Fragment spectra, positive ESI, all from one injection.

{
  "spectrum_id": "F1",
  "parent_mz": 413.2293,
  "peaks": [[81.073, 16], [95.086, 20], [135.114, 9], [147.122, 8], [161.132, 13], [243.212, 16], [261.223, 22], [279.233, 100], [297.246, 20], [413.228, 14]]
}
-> Low-mass fragments fit 161.132 C12H17+, 95.086 C7H11+. Retention 987 s.

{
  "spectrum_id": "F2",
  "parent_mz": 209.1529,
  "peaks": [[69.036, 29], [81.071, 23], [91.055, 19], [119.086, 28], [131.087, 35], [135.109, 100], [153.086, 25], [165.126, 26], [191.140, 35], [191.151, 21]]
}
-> Composition C13H21O2+; not identified further. Much of the strong signal is not assigned to this ion. Retention 988 s.

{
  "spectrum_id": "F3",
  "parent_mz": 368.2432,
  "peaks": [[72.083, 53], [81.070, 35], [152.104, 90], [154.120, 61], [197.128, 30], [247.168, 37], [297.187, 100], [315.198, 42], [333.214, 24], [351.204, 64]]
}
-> Ion formula probably C20H34NO5+. Retention 988 s.

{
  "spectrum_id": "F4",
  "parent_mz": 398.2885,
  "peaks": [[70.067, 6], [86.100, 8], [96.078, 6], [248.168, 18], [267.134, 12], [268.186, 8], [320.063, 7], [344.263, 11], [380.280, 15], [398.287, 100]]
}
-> Losses from the precursor: H2O to 380.280. Retention 991 s.

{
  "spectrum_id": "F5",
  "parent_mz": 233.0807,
  "peaks": [[91.053, 30, "C7H7+ (loss of C6H6O4)"], [103.057, 31], [115.054, 57, "C9H7+ (loss of C4H6O4)"], [127.055, 47, "C10H7+ (loss of C3H6O4)"], [128.062, 100], [129.066, 30], [131.049, 33, "C9H7O+ (loss of C4H6O3)"], [160.055, 25], [174.067, 26], [175.074, 53, "C11H11O2+ (loss of C2H2O2)"]]
}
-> Ion formula probably C13H13O4+. Estimated probability 0.90. Retention 992 s.

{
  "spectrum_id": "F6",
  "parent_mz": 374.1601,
  "peaks": [[128.062, 20], [129.070, 25, "C10H9+"], [131.050, 10, "C9H7O+"], [157.062, 18], [158.074, 9], [174.067, 52], [175.073, 61], [189.090, 58, "C12H13O2+ (loss of C8H11NO4)"], [233.080, 100, "C13H13O4+ (loss of C7H11NO2)"], [269.000, 8]]
}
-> Tentatively Conidendrin, COc1cc(C2c3cc(O)c(OC)cc3CC3C(=O)OCC32)ccc1O or a related isomer (C20H20O6, [M+NH4]+). Estimated probability 0.50. Retention 992 s.
Candidates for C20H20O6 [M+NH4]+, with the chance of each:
- Conidendrin, COc1cc(C2c3cc(O)c(OC)cc3CC3C(=O)OCC32)ccc1O, p=0.35
- COc1cc(C2c3cc(O)c(OC)cc3CC3COC(=O)C32)ccc1O (in silico), p=0.05
- other, p=0.60

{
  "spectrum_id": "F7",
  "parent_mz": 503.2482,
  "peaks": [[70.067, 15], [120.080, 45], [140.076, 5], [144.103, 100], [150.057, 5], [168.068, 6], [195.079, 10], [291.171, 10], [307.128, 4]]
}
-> Low-mass fragments fit 144.103 C7H14NO2+, 120.080 C8H10N+. Retention 992 s.

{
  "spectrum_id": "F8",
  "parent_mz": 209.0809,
  "peaks": [[77.042, 25], [79.062, 23], [89.040, 68], [91.055, 40, "C7H7+ (loss of C4H6O4)"], [107.053, 16], [107.085, 16, "C8H11+ (loss of C3H2O4)"], [135.040, 30], [137.096, 28, "C9H13O+ (loss of C2O3)"], [145.027, 53, "C9H5O2+ (loss of C2H8O2)"], [163.040, 100, "C9H7O3+ (loss of C2H6O)"]]
}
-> Tentatively Ethyl caffeate, CCOC(=O)C=Cc1ccc(O)c(O)c1 (C11H12O4, [M+H]+). The call may need more than this one scan. Estimated probability 0.55. Retention 994 s.
Candidates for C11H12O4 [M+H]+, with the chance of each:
- Ethyl caffeate, CCOC(=O)C=Cc1ccc(O)c(O)c1, p=0.55
- other, p=0.45

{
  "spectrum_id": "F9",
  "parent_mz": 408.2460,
  "peaks": [[86.097, 3, "C5H12N+"], [152.110, 11], [154.081, 4], [196.098, 13, "C10H14NO3+"], [233.095, 5], [267.139, 3], [295.161, 59, "C13H24N2NaO4+ (loss of C6H11NO)"], [309.178, 34, "C14H26N2NaO4+ (loss of C5H9NO)"], [390.152, 4], [408.246, 100, "C19H35N3NaO5+ (precursor)"]]
}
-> C19H35N3NaO5+; most likely C19H35N3O5 as [M+Na]+. No structure assigned. Estimated probability 0.84. Retention 995 s.

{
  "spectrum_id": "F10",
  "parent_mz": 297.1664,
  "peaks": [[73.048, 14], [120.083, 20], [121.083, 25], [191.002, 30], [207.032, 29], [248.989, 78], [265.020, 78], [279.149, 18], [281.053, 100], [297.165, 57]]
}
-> Reads as siloxane background ion. A better scan would help confirm this. Estimated probability 0.93. Retention 995 s.

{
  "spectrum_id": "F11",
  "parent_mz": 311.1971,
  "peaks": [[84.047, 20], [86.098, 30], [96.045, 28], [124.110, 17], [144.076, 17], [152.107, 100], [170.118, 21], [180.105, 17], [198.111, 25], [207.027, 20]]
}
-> Ion formula probably C16H27N2O4+. Retention 995 s.

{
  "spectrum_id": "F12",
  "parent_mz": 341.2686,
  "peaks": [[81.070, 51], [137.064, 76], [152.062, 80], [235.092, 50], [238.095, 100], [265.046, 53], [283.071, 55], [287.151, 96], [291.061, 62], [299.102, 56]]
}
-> Low-mass fragments fit 81.070 C6H9+. Retention 996 s.

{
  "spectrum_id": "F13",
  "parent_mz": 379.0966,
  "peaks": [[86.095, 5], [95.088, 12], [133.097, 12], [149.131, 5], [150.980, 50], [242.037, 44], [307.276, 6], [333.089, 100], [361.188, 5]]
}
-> Formula candidates: C17H19N2O6S+ (score 0.30, explains 69%). Retention 997 s.

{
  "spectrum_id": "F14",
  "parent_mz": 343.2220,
  "peaks": [[86.097, 100, "C5H12N+"], [99.044, 45, "C5H7O2+"], [166.123, 23, "C10H16NO+ (loss of C7H15NO4)"], [184.130, 33], [184.141, 13], [194.114, 9], [212.133, 13], [244.043, 13], [297.153, 32], [325.224, 10]]
}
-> C17H31N2O5+; most likely C17H30N2O5 as [M+H]+. No structure assigned. Estimated probability 0.86. Retention 998 s.

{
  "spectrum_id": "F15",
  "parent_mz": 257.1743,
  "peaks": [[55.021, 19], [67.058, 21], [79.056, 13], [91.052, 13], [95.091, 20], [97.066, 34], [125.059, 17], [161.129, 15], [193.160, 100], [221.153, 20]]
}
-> Losses from the precursor: 2 H2O to 221.153, CH2O2 + H2O to 193.160. Low-mass fragments fit 97.066 C6H9O+. Formula candidates: C14H25O4+ (score 0.24, explains 38%). Retention 999 s.

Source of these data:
Source given for the study: vinegar
Acquired on: Agilent 5977B,  TripleTOF5600
Material: commercial vinegar
Project: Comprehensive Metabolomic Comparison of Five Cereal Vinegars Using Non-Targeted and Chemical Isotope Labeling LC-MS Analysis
Keywords: GC-MS, LC-MS
